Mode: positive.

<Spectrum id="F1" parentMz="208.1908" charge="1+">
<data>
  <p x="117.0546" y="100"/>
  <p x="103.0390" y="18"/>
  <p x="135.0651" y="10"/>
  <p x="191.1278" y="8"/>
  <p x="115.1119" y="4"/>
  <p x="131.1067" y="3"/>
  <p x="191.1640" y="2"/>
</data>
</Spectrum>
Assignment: Tentative composition C10H26NO3+. This scan alone may not settle the call. Some main peaks are unassigned, so the spectrum may be mixed. tR 423 s.

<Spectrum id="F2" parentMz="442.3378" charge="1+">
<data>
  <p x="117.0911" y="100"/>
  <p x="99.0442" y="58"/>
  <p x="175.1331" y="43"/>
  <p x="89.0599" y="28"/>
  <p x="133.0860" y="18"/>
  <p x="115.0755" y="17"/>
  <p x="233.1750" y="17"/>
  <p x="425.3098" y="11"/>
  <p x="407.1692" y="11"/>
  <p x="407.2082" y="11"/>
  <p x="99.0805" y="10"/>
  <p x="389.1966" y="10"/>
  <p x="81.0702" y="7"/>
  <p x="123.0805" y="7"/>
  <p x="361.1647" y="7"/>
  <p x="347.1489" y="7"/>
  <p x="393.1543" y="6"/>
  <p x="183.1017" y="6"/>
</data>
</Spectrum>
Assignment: [M+NH4]+ of C21H44O8; a weak lead is PPG (7), CC(O)COC(C)COC(C)COC(C)COC(C)COC(C)COC(C)CO or something close to it. Estimated probability 0.56. tR 434 s.
Fragment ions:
  425.3098 = C21H45O8+ (loss of NH3)
  233.1750 = C12H25O4+
  183.1017 = C10H15O3+
  175.1331 = C9H19O3+
  133.0860 = C6H13O3+
  123.0805 = C8H11O+
  117.0911 = C6H13O2+
  115.0755 = C6H11O2+
  99.0805 = C6H11O+
  99.0442 = C5H7O2+
  89.0599 = C4H9O2+
  81.0702 = C6H9+
Ranked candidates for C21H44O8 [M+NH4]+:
  PPG (7), CC(O)COC(C)COC(C)COC(C)COC(C)COC(C)COC(C)CO (0.08)
  OCCCOCCCOCCCOCCCOCCCOCCCOCCCO (0.03)
  other (0.89)

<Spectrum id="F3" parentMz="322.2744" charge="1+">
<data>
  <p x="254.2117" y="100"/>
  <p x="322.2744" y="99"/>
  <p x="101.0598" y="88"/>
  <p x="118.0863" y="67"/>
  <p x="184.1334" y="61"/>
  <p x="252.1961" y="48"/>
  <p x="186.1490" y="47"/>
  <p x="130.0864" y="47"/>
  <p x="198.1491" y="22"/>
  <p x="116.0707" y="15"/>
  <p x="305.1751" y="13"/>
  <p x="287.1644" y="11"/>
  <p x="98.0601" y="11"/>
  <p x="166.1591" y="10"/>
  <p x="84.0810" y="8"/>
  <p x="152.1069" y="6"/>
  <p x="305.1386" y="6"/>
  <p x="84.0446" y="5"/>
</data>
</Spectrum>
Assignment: Likely formula C20H35NO2 ([M+H]+, ion C20H36NO2+). Estimated probability 0.89. tR 465 s.
Fragment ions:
  322.2744 = precursor
  254.2117 = C15H28NO2+ (loss of C5H8)
  252.1961 = C15H26NO2+ (loss of C5H10)
  198.1491 = C11H20NO2+
  186.1490 = C10H20NO2+
  184.1334 = C10H18NO2+
  166.1591 = C11H20N+
  152.1069 = C9H14NO+
  130.0864 = C6H12NO2+
  118.0863 = C5H12NO2+
  116.0707 = C5H10NO2+
  101.0598 = C5H9O2+
  98.0601 = C5H8NO+
  84.0810 = C5H10N+
  84.0446 = C4H6NO+

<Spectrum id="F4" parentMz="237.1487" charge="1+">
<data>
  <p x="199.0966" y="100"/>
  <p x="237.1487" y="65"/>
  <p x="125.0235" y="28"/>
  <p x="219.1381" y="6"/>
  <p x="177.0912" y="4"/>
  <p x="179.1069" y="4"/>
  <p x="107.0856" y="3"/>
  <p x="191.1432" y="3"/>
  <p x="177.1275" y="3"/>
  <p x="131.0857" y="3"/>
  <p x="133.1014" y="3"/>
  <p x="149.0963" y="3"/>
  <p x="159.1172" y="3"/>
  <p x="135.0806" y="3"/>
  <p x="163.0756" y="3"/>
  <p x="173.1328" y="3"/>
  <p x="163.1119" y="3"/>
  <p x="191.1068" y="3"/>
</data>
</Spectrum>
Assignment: Likely formula C14H20O3 ([M+H]+, ion C14H21O3+). Some main peaks are unassigned, so the spectrum may be mixed. tR 441 s.

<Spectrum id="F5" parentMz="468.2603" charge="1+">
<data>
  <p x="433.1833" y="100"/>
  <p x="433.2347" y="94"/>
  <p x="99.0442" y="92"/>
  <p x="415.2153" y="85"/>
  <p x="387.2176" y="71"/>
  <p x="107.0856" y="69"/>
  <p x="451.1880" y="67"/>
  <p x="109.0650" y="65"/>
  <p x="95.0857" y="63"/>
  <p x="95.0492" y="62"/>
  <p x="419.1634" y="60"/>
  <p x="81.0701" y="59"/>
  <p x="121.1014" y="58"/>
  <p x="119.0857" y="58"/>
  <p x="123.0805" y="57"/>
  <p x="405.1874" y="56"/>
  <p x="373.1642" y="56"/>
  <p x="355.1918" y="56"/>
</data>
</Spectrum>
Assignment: Ion formula C24H38NO8+; adduct and structure open. Estimated probability 0.98. tR 469 s.
Fragment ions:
  387.2176 = C23H31O5+ (loss of CH7NO3)
  373.1642 = C21H25O6+ (loss of C3H13NO2)
  355.1918 = C22H27O4+
  123.0805 = C8H11O+
  121.1014 = C9H13+
  119.0857 = C9H11+
  109.0650 = C7H9O+
  107.0856 = C8H11+
  99.0442 = C5H7O2+
  95.0857 = C7H11+
  95.0492 = C6H7O+
  81.0701 = C6H9+

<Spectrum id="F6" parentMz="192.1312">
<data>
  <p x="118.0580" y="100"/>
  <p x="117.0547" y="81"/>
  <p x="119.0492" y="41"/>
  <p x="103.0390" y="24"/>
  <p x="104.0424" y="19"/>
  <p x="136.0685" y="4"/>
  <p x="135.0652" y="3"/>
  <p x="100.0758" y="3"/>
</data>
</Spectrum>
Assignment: Ion formula C9H19O4+; adduct and structure open. What was isolated is the M+1 isotope of that ion. tR 425 s.

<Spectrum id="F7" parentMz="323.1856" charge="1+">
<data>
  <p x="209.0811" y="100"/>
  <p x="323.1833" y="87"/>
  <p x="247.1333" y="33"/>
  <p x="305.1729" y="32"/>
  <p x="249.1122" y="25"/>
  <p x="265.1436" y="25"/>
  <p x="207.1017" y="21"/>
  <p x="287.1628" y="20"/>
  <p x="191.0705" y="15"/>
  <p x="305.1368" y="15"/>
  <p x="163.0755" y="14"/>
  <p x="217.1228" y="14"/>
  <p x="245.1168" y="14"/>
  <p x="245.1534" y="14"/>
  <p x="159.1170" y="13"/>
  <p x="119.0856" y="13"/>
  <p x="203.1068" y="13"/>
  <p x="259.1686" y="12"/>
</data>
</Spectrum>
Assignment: Losses from the precursor: CH2O2 + H2O to 259.1686. By mass alone: 159.1170 C12H15+, 119.0856 C9H11+. tR 426 s.

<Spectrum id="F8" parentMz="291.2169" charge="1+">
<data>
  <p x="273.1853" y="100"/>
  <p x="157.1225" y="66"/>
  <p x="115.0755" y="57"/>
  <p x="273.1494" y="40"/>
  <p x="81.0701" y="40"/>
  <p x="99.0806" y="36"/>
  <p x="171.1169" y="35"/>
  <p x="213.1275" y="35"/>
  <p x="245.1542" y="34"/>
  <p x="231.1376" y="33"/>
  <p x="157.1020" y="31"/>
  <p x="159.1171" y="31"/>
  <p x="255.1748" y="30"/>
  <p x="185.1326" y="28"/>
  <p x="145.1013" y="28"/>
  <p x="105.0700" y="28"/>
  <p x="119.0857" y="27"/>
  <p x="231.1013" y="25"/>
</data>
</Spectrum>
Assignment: Tentative composition C15H31O5+. This scan alone may not settle the call. Estimated probability 0.74. tR 452 s.
Fragment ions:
  159.1171 = C12H15+
  157.1225 = C9H17O2+
  157.1020 = C12H13+
  145.1013 = C11H13+
  119.0857 = C9H11+
  115.0755 = C6H11O2+
  105.0700 = C8H9+
  99.0806 = C6H11O+
  81.0701 = C6H9+

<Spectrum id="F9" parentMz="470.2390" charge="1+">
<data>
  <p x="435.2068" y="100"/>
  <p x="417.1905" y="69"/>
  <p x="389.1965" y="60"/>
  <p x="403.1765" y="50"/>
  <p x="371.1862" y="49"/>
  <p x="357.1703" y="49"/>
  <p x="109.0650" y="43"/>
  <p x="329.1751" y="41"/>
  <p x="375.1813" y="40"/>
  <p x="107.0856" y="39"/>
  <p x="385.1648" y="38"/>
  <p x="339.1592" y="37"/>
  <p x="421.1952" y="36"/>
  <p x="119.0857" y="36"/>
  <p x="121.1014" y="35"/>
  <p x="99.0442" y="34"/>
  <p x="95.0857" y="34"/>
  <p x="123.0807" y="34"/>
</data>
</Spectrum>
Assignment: Likely formula C23H32O9 ([M+NH4]+, ion C23H36NO9+). Estimated probability 0.98. tR 425 s.
Fragment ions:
  417.1905 = C23H29O7+ (loss of 2 H2O + NH3)
  403.1765 = C22H27O7+ (loss of CH9NO2)
  389.1965 = C22H29O6+ (loss of CH7NO3)
  385.1648 = C22H25O6+ (loss of CH11NO3)
  375.1813 = C21H27O6+ (loss of C2H9NO3)
  371.1862 = C22H27O5+ (loss of CH9NO4)
  357.1703 = C21H25O5+
  339.1592 = C21H23O4+
  329.1751 = C20H25O4+
  123.0807 = C8H11O+
  121.1014 = C9H13+
  119.0857 = C9H11+
  109.0650 = C7H9O+
  107.0856 = C8H11+
  99.0442 = C5H7O2+
  95.0857 = C7H11+

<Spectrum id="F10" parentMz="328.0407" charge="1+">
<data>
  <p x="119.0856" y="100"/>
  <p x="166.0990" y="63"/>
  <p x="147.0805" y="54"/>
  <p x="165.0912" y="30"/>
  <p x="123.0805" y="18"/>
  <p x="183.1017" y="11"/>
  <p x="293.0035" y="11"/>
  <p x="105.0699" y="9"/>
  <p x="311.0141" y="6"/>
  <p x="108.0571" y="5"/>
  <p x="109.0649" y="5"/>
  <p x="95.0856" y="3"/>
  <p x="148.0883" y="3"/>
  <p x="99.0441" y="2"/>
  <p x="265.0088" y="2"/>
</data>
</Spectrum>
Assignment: Losses from the precursor: H2O + NH3 to 293.0035. By mass alone: 123.0805 C8H11O+, 119.0856 C9H11+, 105.0699 C8H9+. Candidate ion formulas, none certain: C14H15ClNO4S+ (98% of fragment height). tR 420 s.

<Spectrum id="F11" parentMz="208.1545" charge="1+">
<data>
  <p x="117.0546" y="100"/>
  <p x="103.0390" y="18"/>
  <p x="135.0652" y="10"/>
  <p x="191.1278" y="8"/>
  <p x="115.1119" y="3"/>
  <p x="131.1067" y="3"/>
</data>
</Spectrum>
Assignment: Likely formula C9H18O4 ([M+NH4]+, ion C9H22NO4+). Some main peaks are unassigned, so the spectrum may be mixed. tR 424 s.

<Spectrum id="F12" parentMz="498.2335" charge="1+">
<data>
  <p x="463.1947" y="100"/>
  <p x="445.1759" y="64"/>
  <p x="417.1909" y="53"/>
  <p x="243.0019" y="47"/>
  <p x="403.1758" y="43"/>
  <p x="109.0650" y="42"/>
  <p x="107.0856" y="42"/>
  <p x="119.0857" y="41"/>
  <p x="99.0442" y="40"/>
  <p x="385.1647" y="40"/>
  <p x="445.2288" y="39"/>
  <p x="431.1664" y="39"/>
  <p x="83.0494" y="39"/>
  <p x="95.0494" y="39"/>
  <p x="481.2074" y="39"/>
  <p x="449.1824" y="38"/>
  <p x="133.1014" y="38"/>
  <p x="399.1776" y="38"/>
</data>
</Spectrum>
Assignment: Ion formula C24H36NO10+; adduct and structure open. Estimated probability 1.00. tR 413 s.
Fragment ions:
  481.2074 = C24H33O10+ (loss of NH3)
  449.1824 = C23H29O9+ (loss of CH7NO)
  417.1909 = C23H29O7+ (loss of CH7NO3)
  403.1758 = C22H27O7+ (loss of C2H9NO3)
  385.1647 = C22H25O6+
  243.0019 = C8H5NO8+•
  133.1014 = C10H13+
  119.0857 = C9H11+
  109.0650 = C7H9O+
  107.0856 = C8H11+
  99.0442 = C5H7O2+
  95.0494 = C6H7O+
  83.0494 = C5H7O+

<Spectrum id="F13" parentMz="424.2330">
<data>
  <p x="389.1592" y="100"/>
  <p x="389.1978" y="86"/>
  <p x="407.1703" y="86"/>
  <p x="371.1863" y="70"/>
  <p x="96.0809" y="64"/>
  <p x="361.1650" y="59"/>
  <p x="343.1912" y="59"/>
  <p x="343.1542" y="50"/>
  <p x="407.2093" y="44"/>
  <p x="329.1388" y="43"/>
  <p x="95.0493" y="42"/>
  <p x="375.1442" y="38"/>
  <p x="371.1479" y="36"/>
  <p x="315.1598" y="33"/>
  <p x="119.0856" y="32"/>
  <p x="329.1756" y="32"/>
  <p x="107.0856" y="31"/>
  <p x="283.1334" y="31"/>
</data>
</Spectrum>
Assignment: Ion formula C22H34NO7+; adduct and structure open. Estimated probability 0.99. tR 426 s.
Fragment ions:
  389.1978 = C22H29O6+ (loss of H2O + NH3)
  371.1863 = C22H27O5+ (loss of 2 H2O + NH3)
  361.1650 = C20H25O6+ (loss of C2H9NO)
  343.1912 = C21H27O4+ (loss of CH7NO3)
  343.1542 = C20H23O5+ (loss of C2H11NO2)
  329.1756 = C20H25O4+ (loss of C2H9NO3)
  329.1388 = C19H21O5+ (loss of C3H13NO2)
  315.1598 = C19H23O4+
  119.0856 = C9H11+
  107.0856 = C8H11+
  95.0493 = C6H7O+

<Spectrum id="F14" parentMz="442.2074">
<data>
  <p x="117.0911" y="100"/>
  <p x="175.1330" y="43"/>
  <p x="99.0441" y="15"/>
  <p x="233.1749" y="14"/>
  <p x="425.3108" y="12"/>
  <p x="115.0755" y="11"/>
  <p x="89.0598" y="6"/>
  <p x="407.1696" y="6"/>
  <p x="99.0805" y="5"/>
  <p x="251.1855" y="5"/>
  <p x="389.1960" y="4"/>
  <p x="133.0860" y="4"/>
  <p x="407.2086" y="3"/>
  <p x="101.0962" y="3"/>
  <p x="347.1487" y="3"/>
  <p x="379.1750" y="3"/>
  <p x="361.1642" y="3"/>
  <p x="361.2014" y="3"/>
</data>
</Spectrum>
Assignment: Tentative composition C21H32NO9+. Estimated probability 0.77. tR 429 s.
Fragment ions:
  407.1696 = C21H27O8+ (loss of H2O + NH3)
  251.1855 = C12H27O5+
  233.1749 = C12H25O4+
  175.1330 = C9H19O3+
  117.0911 = C6H13O2+
  115.0755 = C6H11O2+
  99.0805 = C6H11O+
  99.0441 = C5H7O2+
  89.0598 = C4H9O2+

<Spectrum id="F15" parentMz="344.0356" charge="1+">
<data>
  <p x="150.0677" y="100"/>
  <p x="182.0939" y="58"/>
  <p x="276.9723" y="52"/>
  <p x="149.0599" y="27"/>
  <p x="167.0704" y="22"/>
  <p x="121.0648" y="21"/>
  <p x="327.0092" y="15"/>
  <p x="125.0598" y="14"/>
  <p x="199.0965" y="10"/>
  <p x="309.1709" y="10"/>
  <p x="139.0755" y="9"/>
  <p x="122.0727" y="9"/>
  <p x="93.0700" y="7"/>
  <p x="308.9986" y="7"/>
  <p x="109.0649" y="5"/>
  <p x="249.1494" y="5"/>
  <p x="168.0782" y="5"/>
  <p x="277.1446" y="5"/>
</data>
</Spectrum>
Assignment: Losses from the precursor: NH3 to 327.0092. By mass alone: 125.0598 C7H9O2+, 121.0648 C8H9O+, 109.0649 C7H9O+, 93.0700 C7H9+. Candidate ion formulas, none certain: C14H15ClNO5S+ (88% of fragment height). tR 465 s.

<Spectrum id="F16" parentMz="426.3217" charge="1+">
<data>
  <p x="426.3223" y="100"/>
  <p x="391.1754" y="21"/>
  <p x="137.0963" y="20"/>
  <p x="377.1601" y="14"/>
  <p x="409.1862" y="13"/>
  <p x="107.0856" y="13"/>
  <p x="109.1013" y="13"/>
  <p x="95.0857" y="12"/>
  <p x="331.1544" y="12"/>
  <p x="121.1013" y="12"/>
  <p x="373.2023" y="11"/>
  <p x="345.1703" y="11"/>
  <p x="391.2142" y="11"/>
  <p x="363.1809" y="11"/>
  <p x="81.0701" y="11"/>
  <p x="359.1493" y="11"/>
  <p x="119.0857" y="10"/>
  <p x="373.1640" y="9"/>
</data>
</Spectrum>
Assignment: Tentative composition C24H44NO5+. Estimated probability 0.73. tR 465 s.
Fragment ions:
  426.3223 = precursor
  137.0963 = C9H13O+
  121.1013 = C9H13+
  119.0857 = C9H11+
  109.1013 = C8H13+
  107.0856 = C8H11+
  95.0857 = C7H11+
  81.0701 = C6H9+

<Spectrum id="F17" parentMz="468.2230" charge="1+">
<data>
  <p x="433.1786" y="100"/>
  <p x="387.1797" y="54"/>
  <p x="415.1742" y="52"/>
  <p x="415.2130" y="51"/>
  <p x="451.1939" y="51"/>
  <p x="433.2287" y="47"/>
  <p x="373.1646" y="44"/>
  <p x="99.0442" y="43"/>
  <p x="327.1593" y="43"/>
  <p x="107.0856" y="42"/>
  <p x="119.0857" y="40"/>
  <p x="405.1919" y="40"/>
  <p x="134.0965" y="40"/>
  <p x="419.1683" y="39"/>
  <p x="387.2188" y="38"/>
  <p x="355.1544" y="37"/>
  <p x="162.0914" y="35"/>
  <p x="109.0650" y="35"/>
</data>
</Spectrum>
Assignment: Ion formula C23H34NO9+; adduct and structure open. Estimated probability 1.00. tR 433 s.
Fragment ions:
  415.1742 = C23H27O7+ (loss of 2 H2O + NH3)
  405.1919 = C22H29O7+ (loss of CH5NO2)
  387.1797 = C22H27O6+ (loss of CH7NO3)
  373.1646 = C21H25O6+ (loss of C2H9NO3)
  355.1544 = C21H23O5+
  327.1593 = C20H23O4+
  162.0914 = C10H12NO+
  119.0857 = C9H11+
  109.0650 = C7H9O+
  107.0856 = C8H11+
  99.0442 = C5H7O2+

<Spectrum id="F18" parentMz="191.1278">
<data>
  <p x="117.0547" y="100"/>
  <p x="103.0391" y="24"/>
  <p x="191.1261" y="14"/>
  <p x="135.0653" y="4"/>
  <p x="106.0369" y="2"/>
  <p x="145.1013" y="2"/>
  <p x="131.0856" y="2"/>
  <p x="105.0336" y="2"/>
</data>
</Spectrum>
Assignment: Likely formula C9H18O4 ([M+H]+, ion C9H19O4+). Estimated probability 0.73. tR 429 s.
Fragment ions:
  191.1261 = precursor
  117.0547 = C5H9O3+ (loss of C4H10O)
  103.0391 = C4H7O3+ (loss of C5H12O)

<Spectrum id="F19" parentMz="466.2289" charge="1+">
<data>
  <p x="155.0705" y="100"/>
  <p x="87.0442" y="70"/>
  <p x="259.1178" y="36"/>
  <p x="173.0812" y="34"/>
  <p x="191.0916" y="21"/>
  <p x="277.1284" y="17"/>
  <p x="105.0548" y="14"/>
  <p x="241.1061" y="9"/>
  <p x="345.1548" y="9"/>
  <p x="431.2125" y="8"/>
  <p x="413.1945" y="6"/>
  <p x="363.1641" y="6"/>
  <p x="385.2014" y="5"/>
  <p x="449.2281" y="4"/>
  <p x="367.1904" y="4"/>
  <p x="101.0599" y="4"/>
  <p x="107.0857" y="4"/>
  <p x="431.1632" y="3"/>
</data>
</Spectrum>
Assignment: [M+NH4]+ of C20H32O11, probably CC(O)CC(=O)OC(C)CC(=O)OC(C)CC(=O)OC(C)CC(=O)OC(C)CC(=O)O. Likely class: Carboxylic acids and derivatives. Estimated probability 0.72. tR 440 s.
Fragment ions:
  363.1641 = C16H27O9+
  345.1548 = C16H25O8+
  277.1284 = C12H21O7+
  259.1178 = C12H19O6+
  191.0916 = C8H15O5+
  173.0812 = C8H13O4+
  155.0705 = C8H11O3+
  105.0548 = C4H9O3+
  87.0442 = C4H7O2+
Ranked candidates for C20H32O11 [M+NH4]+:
  CC(O)CC(=O)OC(C)CC(=O)OC(C)CC(=O)OC(C)CC(=O)OC(C)CC(=O)O (0.72)
  other (0.28)

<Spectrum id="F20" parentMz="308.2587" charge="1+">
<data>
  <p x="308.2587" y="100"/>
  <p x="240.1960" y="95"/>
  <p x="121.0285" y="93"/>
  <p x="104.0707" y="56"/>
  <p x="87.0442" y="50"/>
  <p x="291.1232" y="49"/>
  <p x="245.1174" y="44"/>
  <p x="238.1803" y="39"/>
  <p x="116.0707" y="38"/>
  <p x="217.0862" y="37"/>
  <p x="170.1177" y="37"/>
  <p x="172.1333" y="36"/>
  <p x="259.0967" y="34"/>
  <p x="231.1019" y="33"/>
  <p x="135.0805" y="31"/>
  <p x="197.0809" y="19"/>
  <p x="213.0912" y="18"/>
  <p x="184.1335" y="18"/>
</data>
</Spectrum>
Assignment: Tentative composition C19H34NO2+. Estimated probability 0.64. tR 416 s.
Fragment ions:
  308.2587 = precursor
  240.1960 = C14H26NO2+ (loss of C5H8)
  238.1803 = C14H24NO2+ (loss of C5H10)
  184.1335 = C10H18NO2+
  172.1333 = C9H18NO2+
  170.1177 = C9H16NO2+
  135.0805 = C9H11O+
  121.0285 = C7H5O2+
  116.0707 = C5H10NO2+
  104.0707 = C4H10NO2+
  87.0442 = C4H7O2+

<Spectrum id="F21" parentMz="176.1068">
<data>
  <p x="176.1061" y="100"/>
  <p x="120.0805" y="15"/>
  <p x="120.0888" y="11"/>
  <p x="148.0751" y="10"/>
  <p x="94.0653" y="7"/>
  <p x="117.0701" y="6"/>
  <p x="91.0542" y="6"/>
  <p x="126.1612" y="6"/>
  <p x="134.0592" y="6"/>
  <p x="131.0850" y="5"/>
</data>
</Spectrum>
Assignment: Tentative composition C11H14NO+. This scan alone may not settle the call. Estimated probability 0.86. tR 475 s.
Fragment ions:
  176.1061 = precursor
  148.0751 = C9H10NO+ (loss of C2H4)
  134.0592 = C8H8NO+ (loss of C3H6)
  131.0850 = C10H11+ (loss of CH3NO)
  120.0805 = C8H10N+ (loss of C3H4O)
  117.0701 = C9H9+ (loss of C2H5NO)
  94.0653 = C6H8N+ (loss of C5H6O)
  91.0542 = C7H7+ (loss of C4H7NO)

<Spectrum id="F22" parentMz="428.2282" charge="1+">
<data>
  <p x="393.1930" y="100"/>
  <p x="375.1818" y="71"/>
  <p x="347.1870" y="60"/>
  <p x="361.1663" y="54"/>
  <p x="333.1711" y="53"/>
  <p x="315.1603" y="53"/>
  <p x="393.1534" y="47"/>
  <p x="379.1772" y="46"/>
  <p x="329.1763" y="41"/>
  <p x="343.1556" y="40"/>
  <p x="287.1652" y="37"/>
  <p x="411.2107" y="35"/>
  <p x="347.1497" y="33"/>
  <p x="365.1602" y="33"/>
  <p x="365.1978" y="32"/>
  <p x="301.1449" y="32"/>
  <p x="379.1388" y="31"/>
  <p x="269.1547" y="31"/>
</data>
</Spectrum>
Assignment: Likely formula C21H30O8 ([M+NH4]+, ion C21H34NO8+). Estimated probability 0.99. tR 430 s.
Fragment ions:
  375.1818 = C21H27O6+ (loss of 2 H2O + NH3)
  365.1978 = C20H29O6+ (loss of CH5NO2)
  365.1602 = C19H25O7+ (loss of C2H9NO)
  361.1663 = C20H25O6+ (loss of CH9NO2)
  347.1870 = C20H27O5+ (loss of CH7NO3)
  347.1497 = C19H23O6+ (loss of C2H11NO2)
  343.1556 = C20H23O5+ (loss of CH11NO3)
  333.1711 = C19H25O5+ (loss of C2H9NO3)
  329.1763 = C20H25O4+ (loss of CH9NO4)
  315.1603 = C19H23O4+
  301.1449 = C18H21O4+
  287.1652 = C18H23O3+
  269.1547 = C18H21O2+

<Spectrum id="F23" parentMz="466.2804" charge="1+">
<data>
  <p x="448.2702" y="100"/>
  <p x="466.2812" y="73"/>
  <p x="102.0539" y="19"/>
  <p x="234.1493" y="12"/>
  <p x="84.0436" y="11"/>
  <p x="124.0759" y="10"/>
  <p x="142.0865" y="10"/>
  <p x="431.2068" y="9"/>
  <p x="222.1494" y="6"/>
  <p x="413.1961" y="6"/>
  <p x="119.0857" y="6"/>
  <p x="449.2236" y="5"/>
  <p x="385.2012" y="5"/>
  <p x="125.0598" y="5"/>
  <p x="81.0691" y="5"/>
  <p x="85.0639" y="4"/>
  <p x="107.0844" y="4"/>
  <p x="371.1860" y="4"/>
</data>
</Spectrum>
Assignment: Likely formula C25H39NO7 ([M+H]+, ion C25H40NO7+). Estimated probability 0.77. tR 460 s.
Fragment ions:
  466.2812 = precursor
  448.2702 = C25H38NO6+ (loss of H2O)
  385.2012 = C23H29O5+ (loss of C2H11NO2)
  371.1860 = C22H27O5+ (loss of C3H13NO2)
  234.1493 = C14H20NO2+
  222.1494 = C13H20NO2+
  142.0865 = C7H12NO2+
  125.0598 = C7H9O2+
  124.0759 = C7H10NO+
  119.0857 = C9H11+
  85.0639 = C5H9O+
  84.0436 = C4H6NO+
  81.0691 = C6H9+

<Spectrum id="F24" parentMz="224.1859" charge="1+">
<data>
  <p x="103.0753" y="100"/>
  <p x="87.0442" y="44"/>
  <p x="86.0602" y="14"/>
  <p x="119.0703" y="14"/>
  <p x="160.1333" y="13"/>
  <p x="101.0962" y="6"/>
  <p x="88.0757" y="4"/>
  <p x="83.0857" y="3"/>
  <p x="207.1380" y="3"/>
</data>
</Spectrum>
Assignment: Likely formula C10H22O4 ([M+NH4]+, ion C10H26NO4+). Estimated probability 0.70. tR 440 s.
Fragment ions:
  160.1333 = C8H18NO2+ (loss of C2H8O2)
  119.0703 = C5H11O3+
  103.0753 = C5H11O2+
  101.0962 = C6H13O+
  87.0442 = C4H7O2+
Ranked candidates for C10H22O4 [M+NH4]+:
  1-[2-(2,2-dimethoxyethoxy)ethoxy]butane, CCCCOCCOCC(OC)OC (0.19)
  other (0.81)

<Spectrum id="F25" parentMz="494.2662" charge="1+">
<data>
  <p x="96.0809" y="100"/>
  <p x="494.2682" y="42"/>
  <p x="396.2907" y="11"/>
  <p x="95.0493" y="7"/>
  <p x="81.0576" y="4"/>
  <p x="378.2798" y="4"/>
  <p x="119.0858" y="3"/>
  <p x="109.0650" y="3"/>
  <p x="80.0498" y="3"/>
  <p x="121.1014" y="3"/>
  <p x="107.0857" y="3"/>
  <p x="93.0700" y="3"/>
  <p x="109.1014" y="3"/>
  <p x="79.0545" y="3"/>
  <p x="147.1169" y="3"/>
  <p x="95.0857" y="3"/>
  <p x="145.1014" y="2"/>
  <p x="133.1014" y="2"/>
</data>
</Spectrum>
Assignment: Losses from the precursor: H3PO4 to 396.2907. By mass alone: 96.0809 C6H10N+, 95.0493 C6H7O+. Candidate ion formulas, none certain: C28H36N3O5+ (93% of fragment height). tR 471 s.

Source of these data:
Source given for the study: environmental samples
Acquired on: Q Exactive
Study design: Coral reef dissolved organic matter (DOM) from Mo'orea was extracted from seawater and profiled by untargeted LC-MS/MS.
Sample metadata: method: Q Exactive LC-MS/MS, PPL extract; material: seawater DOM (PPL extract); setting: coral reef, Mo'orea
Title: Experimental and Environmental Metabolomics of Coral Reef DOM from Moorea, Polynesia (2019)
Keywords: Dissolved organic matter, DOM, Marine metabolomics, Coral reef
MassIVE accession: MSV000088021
